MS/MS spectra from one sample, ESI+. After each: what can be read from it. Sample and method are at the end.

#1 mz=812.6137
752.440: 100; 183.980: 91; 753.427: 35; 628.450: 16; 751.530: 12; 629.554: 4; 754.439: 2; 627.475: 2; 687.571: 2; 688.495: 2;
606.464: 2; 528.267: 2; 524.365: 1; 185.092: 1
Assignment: Best ion formula, uncertain: C46H87NO8P+. This scan alone may not settle the call. Some main peaks are unassigned, so the spectrum may be mixed. Observed at 1315 s.

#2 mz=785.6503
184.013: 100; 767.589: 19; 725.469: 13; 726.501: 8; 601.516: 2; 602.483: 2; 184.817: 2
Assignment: Probably SM 40:2;O2, C45H89N2O6P, as [M+H]+. This scan alone may not settle the call. (p = 0.76). Observed at 1318 s.

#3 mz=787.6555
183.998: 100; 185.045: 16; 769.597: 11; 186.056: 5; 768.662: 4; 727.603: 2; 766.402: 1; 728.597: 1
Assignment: Best ion formula, uncertain: C45H90N2O6P+. The selected precursor is its M+2 isotope peak. Observed at 1318 s.

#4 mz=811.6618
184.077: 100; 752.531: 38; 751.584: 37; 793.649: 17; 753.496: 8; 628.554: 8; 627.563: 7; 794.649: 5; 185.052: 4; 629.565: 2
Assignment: Best ion formula, uncertain: C45H93N2NaO6P+. This scan alone may not settle the call. Observed at 1327 s.

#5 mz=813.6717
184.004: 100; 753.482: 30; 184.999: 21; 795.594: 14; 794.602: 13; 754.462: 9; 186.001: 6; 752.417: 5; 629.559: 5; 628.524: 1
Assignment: Tentatively the lipid SM 42:3;O2 (C47H91N2O6P, [M+H]+). The selected precursor is its M+2 isotope peak. (p = 0.57). Observed at 1328 s.

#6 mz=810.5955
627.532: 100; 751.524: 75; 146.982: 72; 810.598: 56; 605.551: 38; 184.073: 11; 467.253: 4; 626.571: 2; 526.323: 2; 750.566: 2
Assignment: Best ion formula, uncertain: C44H86NNaO8P+. This scan alone may not settle the call. (p = 0.84). Observed at 1328 s.
Fragment ions: 146.982 C2H5NaO4P+; 605.551 C39H73O4+; 751.524 C41H77NaO8P+; 810.598 C44H86NNaO8P+ (precursor)

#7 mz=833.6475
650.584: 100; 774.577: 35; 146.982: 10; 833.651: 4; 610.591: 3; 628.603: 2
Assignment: Probably SM 42:3;O2, C47H91N2O6P, as [M+Na]+. (p = 0.87). Observed at 1330 s.
Fragment ions: 146.982 C2H5NaO4P+; 774.577 C44H82NNaO6P+; 833.651 C47H91N2NaO6P+ (precursor)

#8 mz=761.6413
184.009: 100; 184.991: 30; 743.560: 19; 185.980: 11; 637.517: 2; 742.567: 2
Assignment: Best ion formula, uncertain: C43H88N2O6P+. The selected precursor is its M+2 isotope peak. Observed at 1331 s.

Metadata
Organism or sample type: Homo sapiens
Acquired on: LTQ Velos ETD
Study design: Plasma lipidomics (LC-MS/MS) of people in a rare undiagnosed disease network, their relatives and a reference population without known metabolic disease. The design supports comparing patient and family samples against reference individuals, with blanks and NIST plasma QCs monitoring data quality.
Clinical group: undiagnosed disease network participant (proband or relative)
Material: blood plasma
Method: LC-MS/MS lipidomics positive mode
Project: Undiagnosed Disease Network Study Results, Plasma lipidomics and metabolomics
